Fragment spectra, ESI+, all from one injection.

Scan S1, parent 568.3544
327.083 (8), 383.144 (17, C22H24O4P+), 439.204 (49, C26H32O4P+), 495.265 (40, C30H40O4P+ loss of C4H11N), 551.325 (100, C34H48O4P+ loss of NH3), 568.347 (6)
Assignment: Ion C34H51NO4P+, likely [M+NH4]+ of C34H47O4P; structure open. tR 345 s.
Candidates for C34H47O4P [M+NH4]+, with the chance of each: bis(2,4-ditert-butylphenyl) phenyl phosphate, CC(C)(C)c1ccc(OP(=O)(Oc2ccccc2)Oc2ccc(C(C)(C)C)cc2C(C)(C)C)c(C(C)(C)C)c1, p=0.22; CC(C)(C)c1ccc(OP(=O)(Oc2ccc(C(C)(C)C)cc2)Oc2ccc(C(C)(C)C)cc2C(C)(C)C)cc1 (in silico), p=0.12; something else, p=0.66

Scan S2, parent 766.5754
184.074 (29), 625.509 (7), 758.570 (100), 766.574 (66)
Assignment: Best ion formula, uncertain: C44H81NO7P+. Much of the strong signal is not assigned to this ion. tR 381 s.

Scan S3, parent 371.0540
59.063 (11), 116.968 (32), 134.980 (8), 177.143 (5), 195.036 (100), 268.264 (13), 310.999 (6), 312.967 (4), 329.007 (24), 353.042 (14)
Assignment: Reads as metal adduct ion. tR 337 s.

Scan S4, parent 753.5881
184.073 (2), 570.521 (16), 694.513 (27, C38H74NNaO6P+ loss of C3H9N), 731.605 (2), 753.587 (100, C41H83N2NaO6P+ precursor)
Assignment: Probably SM 36:1;O2, C41H83N2O6P, as [M+Na]+. tR 399 s.

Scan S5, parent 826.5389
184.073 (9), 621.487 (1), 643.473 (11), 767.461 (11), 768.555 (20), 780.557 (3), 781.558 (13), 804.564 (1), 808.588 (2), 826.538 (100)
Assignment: The ion is C46H78NNaO8P+. tR 352 s.

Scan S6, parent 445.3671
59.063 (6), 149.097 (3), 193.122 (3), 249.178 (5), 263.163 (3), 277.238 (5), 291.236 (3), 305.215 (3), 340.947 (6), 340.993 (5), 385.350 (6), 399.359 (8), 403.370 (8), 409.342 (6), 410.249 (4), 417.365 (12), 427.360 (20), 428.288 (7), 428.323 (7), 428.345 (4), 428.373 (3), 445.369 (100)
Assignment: Best ion formula, uncertain: C29H49O3+. tR 301 s.

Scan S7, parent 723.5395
540.476 (23), 664.468 (30, C36H68NNaO6P+ loss of C3H9N), 723.542 (100, C39H77N2NaO6P+ precursor)
Assignment: A weak lead: SM 34:2;O2, C39H77N2O6P, [M+Na]+. tR 323 s.

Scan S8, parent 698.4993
119.087 (18, C9H11+), 681.472 (100, C42H65O7+ loss of NH3), 698.500 (40, C42H68NO7+ precursor)
Assignment: Best ion formula, uncertain: C42H68NO7+. tR 373 s.
Candidates for C42H64O7 [M+NH4]+, with the chance of each: CCCCCCCCCCCCCCCCCC(=O)OCC(O)C1OC(c2ccc(C)c(C)c2)OC2COC(c3ccc(C)c(C)c3)OC21, p=0.14; something else, p=0.86

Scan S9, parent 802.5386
146.983 (1, C2H5NaO4P+), 184.072 (3), 597.488 (3), 619.472 (12), 743.462 (13, C41H69NaO8P+ loss of C3H9N), 744.533 (1), 780.542 (1), 799.903 (1), 800.538 (1), 802.535 (100, C44H78NNaO8P+ precursor)
Assignment: Probably PC 36:5, C44H78NO8P, as [M+Na]+. tR 338 s.

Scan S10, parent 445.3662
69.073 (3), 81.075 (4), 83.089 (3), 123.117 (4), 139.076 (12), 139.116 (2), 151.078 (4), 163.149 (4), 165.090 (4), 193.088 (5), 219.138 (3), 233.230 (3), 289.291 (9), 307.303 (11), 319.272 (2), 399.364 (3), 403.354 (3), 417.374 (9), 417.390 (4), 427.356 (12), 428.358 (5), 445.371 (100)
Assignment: The ion is C29H49O3+. tR 363 s.

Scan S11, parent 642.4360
105.071 (13, C8H9+), 385.294 (7, C22H41O5+), 505.347 (7), 625.325 (4), 625.409 (100, C38H57O7+ loss of NH3), 642.436 (48, C38H60NO7+ precursor)
Assignment: Best ion formula, uncertain: C38H60NO7+. tR 306 s.
Candidates for C38H56O7 [M+NH4]+, with the chance of each: CCCCCCCCCCCCCCCC(=O)OCC(O)C1OC(c2ccc(C)cc2)OC2COC(c3ccc(C)cc3)OC21 (in silico), p=0.10; something else, p=0.90

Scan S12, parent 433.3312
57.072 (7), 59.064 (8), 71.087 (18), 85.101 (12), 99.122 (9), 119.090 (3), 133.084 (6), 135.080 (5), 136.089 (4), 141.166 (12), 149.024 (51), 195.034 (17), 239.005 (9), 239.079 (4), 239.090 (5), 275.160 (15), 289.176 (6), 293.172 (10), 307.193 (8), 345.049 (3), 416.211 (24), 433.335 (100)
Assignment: The ion is C27H45O4+. This scan alone may not settle the call. tR 310 s.

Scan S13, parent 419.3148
57.073 (9), 71.088 (15), 85.102 (9, C6H13+), 127.148 (14, C9H19+), 149.023 (100, C8H5O3+), 275.166 (19, C17H23O3+), 293.176 (8, C17H25O4+), 402.257 (4), 402.345 (7), 419.318 (87, C26H43O4+ precursor)
Assignment: [M+H]+ of C26H42O4; a weak lead is Diisononyl phthalate, CC(C)CCCCCCOC(=O)c1ccccc1C(=O)OCCCCCCC(C)C or something close to it. The call may need more than this one scan. tR 308 s.
Candidates for C26H42O4 [M+H]+, with the chance of each: Diisononyl phthalate, CC(C)CCCCCCOC(=O)c1ccccc1C(=O)OCCCCCCC(C)C, p=0.40; Bis(3,5,5-trimethylhexyl) phthalate, CC(CCOC(=O)c1ccccc1C(=O)OCCC(C)CC(C)(C)C)CC(C)(C)C, p=0.06; something else, p=0.54

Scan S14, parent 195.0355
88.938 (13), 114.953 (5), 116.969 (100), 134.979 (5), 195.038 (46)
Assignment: Reads as inorganic or metal-containing ion. tR 319 s.

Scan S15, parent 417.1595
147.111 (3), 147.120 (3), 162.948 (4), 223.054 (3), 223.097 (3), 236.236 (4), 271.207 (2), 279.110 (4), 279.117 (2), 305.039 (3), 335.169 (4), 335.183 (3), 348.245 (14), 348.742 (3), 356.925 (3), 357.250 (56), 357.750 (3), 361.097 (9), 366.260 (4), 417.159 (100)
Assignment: Best ion formula, uncertain: C19H31O6P2+. tR 314 s.

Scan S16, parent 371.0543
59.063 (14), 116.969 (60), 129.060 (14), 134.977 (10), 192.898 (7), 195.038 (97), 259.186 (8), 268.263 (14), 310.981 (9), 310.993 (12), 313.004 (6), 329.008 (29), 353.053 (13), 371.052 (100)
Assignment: Reads as metal adduct ion. tR 314 s.

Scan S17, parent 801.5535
203.143 (7, C14H19O+), 219.174 (100, C15H23O+), 728.463 (7, C44H62N3O6+ loss of C4H11N), 784.525 (34, C48H70N3O6+ loss of NH3), 801.549 (50, C48H73N4O6+ precursor)
Assignment: Tentatively Irganox 3114, CC(C)(C)c1cc(Cn2c(=O)n(Cc3cc(C(C)(C)C)c(O)c(C(C)(C)C)c3)c(=O)n(Cc3cc(C(C)(C)C)c(O)c(C(C)(C)C)c3)c2=O)cc(C(C)(C)C)c1O (C48H69N3O6, [M+NH4]+). tR 343 s.
Candidates for C48H69N3O6 [M+NH4]+, with the chance of each: Irganox 3114, CC(C)(C)c1cc(Cn2c(=O)n(Cc3cc(C(C)(C)C)c(O)c(C(C)(C)C)c3)c(=O)n(Cc3cc(C(C)(C)C)c(O)c(C(C)(C)C)c3)c2=O)cc(C(C)(C)C)c1O, p=0.66; something else, p=0.34

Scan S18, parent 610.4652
165.090 (26, C10H13O2+), 355.071 (5), 431.388 (100, C29H51O2+), 593.443 (13, C35H61O7+ loss of NH3), 610.469 (48, C35H64NO7+ precursor)
Assignment: [M+NH4]+ of C35H60O7; a weak lead is Cc1c(C)c2c(c(C)c1OC1OC(CO)C(O)C(O)C1O)CCC(C)(CCCC(C)CCCC(C)CCCC(C)C)O2 or something close to it. tR 305 s.
Candidates for C35H60O7 [M+NH4]+, with the chance of each: Cc1c(C)c2c(c(C)c1OC1OC(CO)C(O)C(O)C1O)CCC(C)(CCCC(C)CCCC(C)CCCC(C)C)O2, p=0.68; Cc1c(C)c2c(c(C)c1OC1OC(C(O)CO)C(O)C1O)CCC(C)(CCCC(C)CCCC(C)CCCC(C)C)O2, p=0.05; something else, p=0.27

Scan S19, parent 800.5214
184.073 (4), 617.455 (15), 741.447 (16, C41H67NaO8P+ loss of C3H9N), 742.534 (8), 800.520 (100, C44H76NNaO8P+ precursor)
Assignment: A weak lead: PC 36:6, C44H76NO8P, [M+Na]+. This scan alone may not settle the call. tR 336 s.

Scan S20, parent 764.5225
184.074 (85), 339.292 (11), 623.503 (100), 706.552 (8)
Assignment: The ion is C43H75NO8P+. tR 371 s.

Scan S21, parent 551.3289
327.077 (43, C18H16O4P+), 383.138 (42), 383.159 (13), 439.203 (100, C26H32O4P+), 490.970 (7), 495.269 (75, C30H40O4P+ loss of C4H8), 551.334 (98, C34H48O4P+ precursor)
Assignment: Tentatively bis(2,4-ditert-butylphenyl) phenyl phosphate, CC(C)(C)c1ccc(OP(=O)(Oc2ccccc2)Oc2ccc(C(C)(C)C)cc2C(C)(C)C)c(C(C)(C)C)c1 (C34H47O4P, [M+H]+). Likely class: Organic phosphoric acids and derivatives. tR 345 s.
Candidates for C34H47O4P [M+H]+, with the chance of each: bis(2,4-ditert-butylphenyl) phenyl phosphate, CC(C)(C)c1ccc(OP(=O)(Oc2ccccc2)Oc2ccc(C(C)(C)C)cc2C(C)(C)C)c(C(C)(C)C)c1, p=0.55; something else, p=0.45

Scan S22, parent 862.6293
264.269 (25, C18H34N+), 502.500 (12, C34H64NO+), 520.509 (83, C34H66NO2+), 538.520 (14, C34H68NO3+), 802.539 (5), 804.550 (4, C42H78NO13+ loss of C4H10), 844.612 (100, C46H86NO12+ loss of H2O), 862.623 (79, C46H88NO13+ precursor)
Assignment: A weak lead: Hex2Cer 34:1;O2, C46H87NO13, [M+H]+. tR 357 s.

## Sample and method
Organism: Homo sapiens
Sample metadata: treatment: before aromatase inhibitor therapy; clinical group: no significant arthralgia, stayed on therapy; time: baseline; method: positive mode; material: serum
Data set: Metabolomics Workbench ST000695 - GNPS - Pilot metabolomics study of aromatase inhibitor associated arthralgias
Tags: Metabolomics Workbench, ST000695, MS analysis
